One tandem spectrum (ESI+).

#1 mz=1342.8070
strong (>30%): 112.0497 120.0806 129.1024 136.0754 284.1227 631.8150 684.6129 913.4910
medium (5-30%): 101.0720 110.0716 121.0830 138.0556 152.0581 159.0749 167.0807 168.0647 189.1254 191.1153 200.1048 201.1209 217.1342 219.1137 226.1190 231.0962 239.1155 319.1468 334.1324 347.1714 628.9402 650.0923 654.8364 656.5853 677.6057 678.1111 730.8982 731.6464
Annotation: Small ions: 136.0754 C8H10NO+. Often a marker: 136.0754 (tyrosine immonium); isomers are possible. No confident formula. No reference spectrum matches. It comes off at 6.8 min.

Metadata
Source: Homo sapiens
Instrument: maXis
Run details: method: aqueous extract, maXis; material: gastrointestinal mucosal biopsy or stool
Study: Human dataset
Tags: Human, Gastrointestinal tract
Accession: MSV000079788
